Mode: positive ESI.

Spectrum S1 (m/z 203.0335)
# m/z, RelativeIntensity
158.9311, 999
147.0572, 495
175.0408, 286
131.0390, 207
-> Likely inorganic or metal-containing ion. This scan alone may not settle the call. Estimated probability 0.78. RT 87.0 min. Collision energy 35.

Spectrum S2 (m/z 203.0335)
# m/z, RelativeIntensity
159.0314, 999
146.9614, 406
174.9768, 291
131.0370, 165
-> Ion formula probably C11H7O4+. This scan alone may not settle the call. Some main peaks are unassigned, so the spectrum may be mixed. RT 87.0 min. Collision energy 35.

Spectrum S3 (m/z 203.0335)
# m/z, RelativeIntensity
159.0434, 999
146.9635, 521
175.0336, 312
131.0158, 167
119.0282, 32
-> Ion formula probably C11H7O4+. This scan alone may not settle the call. Some main peaks are unassigned, so the spectrum may be mixed. RT 87.0 min. Collision energy 35.

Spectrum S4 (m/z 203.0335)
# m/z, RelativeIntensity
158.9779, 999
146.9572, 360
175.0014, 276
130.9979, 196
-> Ion formula probably C11H7O4+. This scan alone may not settle the call. Some main peaks are unassigned, so the spectrum may be mixed. RT 87.1 min. Collision energy 35.

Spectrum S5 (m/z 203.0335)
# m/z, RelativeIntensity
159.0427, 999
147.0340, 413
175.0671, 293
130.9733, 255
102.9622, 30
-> Ion formula probably C11H7O4+. This scan alone may not settle the call. RT 87.1 min. Collision energy 35.

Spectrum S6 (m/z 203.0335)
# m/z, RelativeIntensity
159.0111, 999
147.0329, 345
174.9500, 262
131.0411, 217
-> Ion formula probably C11H7O4+. This scan alone may not settle the call. Some main peaks are unassigned, so the spectrum may be mixed. RT 87.1 min. Collision energy 35.

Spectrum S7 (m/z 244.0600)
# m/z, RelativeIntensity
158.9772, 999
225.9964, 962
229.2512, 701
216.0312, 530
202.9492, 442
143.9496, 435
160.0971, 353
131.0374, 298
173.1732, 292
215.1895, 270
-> Ion formula probably C13H10NO4+. This ion alone may not settle the call. Some main peaks are unassigned, so the spectrum may be mixed. RT 87.1 min. Collision energy 35.

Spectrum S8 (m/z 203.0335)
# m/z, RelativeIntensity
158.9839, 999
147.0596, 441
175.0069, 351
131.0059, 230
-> Ion formula probably C11H7O4+. This scan alone may not settle the call. Some main peaks are unassigned, so the spectrum may be mixed. RT 87.1 min. Collision energy 35.

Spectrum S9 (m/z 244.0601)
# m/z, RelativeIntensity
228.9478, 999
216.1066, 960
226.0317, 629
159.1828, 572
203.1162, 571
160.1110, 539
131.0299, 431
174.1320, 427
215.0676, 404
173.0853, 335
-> Ion formula probably C13H10NO4+. This ion alone may not settle the call. Some main peaks are unassigned, so the spectrum may be mixed. RT 87.1 min. Collision energy 35.

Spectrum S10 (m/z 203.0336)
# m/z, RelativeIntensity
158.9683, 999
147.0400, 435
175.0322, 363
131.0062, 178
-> Ion formula probably C11H7O4+. This scan alone may not settle the call. Some main peaks are unassigned, so the spectrum may be mixed. RT 87.2 min. Collision energy 35.

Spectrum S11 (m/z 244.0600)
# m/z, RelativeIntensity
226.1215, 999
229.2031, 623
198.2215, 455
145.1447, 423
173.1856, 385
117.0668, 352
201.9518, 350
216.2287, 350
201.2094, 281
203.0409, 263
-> Ion formula probably C13H10NO4+. This ion alone may not settle the call. Some main peaks are unassigned, so the spectrum may be mixed. RT 87.2 min. Collision energy 35.

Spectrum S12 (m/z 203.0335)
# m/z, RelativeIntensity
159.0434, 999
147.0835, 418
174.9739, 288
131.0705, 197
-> Ion formula probably C11H7O4+. Estimated probability 0.89. RT 87.2 min. Collision energy 35.
Annotated peaks: 159.0434 = C10H7O2+ loss of CO2
Possible structures for C11H6O4 [M+H]+ (probability): Bergaptol, O=c1ccc2c(O)c3ccoc3cc2o1 (0.26); Heratomol, O=c1ccc2cc(O)c3occc3c2o1 (0.04); none of these (0.70)

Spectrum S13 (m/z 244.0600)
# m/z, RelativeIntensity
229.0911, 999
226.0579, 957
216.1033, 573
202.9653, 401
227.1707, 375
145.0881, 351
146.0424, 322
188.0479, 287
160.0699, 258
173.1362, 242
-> Ion formula probably C13H10NO4+. This ion alone may not settle the call. Some main peaks are unassigned, so the spectrum may be mixed. RT 87.2 min. Collision energy 35.

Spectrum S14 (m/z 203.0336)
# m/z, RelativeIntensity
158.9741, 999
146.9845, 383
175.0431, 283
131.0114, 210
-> Likely inorganic or metal-containing ion. Estimated probability 0.80. RT 87.2 min. Collision energy 35.

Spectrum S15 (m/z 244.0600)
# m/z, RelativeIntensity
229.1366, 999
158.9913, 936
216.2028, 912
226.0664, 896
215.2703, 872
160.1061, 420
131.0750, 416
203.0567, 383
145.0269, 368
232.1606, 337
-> Ion formula probably C13H10NO4+. This ion alone may not settle the call. Some main peaks are unassigned, so the spectrum may be mixed. RT 87.2 min. Collision energy 35.

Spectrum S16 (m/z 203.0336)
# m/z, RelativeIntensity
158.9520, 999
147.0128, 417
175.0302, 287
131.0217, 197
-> Ion formula probably C11H7O4+. This scan alone may not settle the call. Some main peaks are unassigned, so the spectrum may be mixed. RT 87.2 min. Collision energy 35.

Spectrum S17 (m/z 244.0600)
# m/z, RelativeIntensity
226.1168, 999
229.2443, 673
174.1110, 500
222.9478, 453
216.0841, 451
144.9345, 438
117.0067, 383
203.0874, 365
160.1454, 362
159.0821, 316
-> Ion formula probably C13H10NO4+. This ion alone may not settle the call. Some main peaks are unassigned, so the spectrum may be mixed. RT 87.2 min. Collision energy 35.

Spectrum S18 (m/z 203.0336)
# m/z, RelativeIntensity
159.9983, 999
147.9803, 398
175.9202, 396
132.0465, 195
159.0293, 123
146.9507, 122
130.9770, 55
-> Ion formula probably C11H7O4+. This scan alone may not settle the call. Some main peaks are unassigned, so the spectrum may be mixed. RT 87.3 min. Collision energy 35.

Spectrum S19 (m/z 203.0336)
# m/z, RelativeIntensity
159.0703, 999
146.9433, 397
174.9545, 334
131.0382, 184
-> Ion formula probably C11H7O4+. This scan alone may not settle the call. Some main peaks are unassigned, so the spectrum may be mixed. RT 87.3 min. Collision energy 35.

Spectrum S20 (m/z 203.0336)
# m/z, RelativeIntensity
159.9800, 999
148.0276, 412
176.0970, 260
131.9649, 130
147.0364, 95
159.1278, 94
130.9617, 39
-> Ion formula probably C11H7O4+. This scan alone may not settle the call. RT 87.3 min. Collision energy 35.

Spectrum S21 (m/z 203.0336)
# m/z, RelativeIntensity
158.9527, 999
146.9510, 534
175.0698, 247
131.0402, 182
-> Ion formula probably C11H7O4+. This scan alone may not settle the call. Some main peaks are unassigned, so the spectrum may be mixed. RT 87.3 min. Collision energy 35.

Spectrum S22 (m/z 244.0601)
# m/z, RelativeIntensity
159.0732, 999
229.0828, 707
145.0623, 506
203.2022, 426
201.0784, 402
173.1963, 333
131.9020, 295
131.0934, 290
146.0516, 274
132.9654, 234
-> Unassigned. RT 87.3 min. Collision energy 35.

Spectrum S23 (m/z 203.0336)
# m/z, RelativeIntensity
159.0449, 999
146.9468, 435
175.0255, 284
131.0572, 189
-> Ion formula probably C11H7O4+. Estimated probability 0.67. RT 87.3 min. Collision energy 35.
Annotated peaks: 159.0449 = C10H7O2+ loss of CO2
Possible structures for C11H6O4 [M+H]+ (probability): Bergaptol, O=c1ccc2c(O)c3ccoc3cc2o1 (0.28); Xanthotoxol, O=c1ccc2cc3ccoc3c(O)c2o1 (0.09); none of these (0.63)

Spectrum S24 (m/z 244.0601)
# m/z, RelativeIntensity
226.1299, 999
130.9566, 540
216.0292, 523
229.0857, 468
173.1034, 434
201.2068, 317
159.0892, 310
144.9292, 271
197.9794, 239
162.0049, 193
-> Precursor loses C2H4 to 216.0292. RT 87.3 min. Collision energy 35.

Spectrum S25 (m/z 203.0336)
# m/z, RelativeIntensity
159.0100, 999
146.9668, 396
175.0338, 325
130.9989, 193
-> Ion formula probably C11H7O4+. This scan alone may not settle the call. Some main peaks are unassigned, so the spectrum may be mixed. RT 87.3 min. Collision energy 35.

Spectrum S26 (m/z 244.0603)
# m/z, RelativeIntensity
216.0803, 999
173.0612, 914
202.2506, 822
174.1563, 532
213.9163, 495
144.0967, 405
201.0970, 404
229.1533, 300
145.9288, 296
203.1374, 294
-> No annotation. RT 87.6 min. Collision energy 35.

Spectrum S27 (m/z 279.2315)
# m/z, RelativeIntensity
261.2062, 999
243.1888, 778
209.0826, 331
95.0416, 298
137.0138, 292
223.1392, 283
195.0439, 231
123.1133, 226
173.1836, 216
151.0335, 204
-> Ion formula probably C18H31O2+. Some main peaks are unassigned, so the spectrum may be mixed. RT 87.8 min. Collision energy 35.

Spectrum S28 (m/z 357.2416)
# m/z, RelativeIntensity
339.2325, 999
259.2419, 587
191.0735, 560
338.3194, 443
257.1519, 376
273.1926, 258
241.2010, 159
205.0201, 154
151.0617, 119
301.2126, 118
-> Ion formula probably C23H33O3+. RT 87.9 min. Collision energy 35.

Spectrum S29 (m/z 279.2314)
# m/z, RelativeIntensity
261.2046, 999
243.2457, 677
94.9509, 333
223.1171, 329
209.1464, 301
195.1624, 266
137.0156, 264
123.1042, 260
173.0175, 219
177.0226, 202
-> Unassigned. RT 87.9 min. Collision energy 35.

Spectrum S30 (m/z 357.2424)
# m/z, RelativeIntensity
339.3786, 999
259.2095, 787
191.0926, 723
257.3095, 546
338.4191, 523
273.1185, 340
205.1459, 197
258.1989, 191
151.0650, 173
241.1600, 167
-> Ion formula probably C23H33O3+. This scan alone may not settle the call. Some main peaks are unassigned, so the spectrum may be mixed. RT 87.9 min. Collision energy 35.

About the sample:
Listed for the study as a whole: Petroselinum crispum, blank sample
Instrument: LTQ-FT (Thermo Fisher Scientific)
Sample metadata: treatment: cultivation shelf grown; cultivar: Paramount; tissue: shoot; organism: Petroselinum crispum
Study: LC-MS analysis of parsley
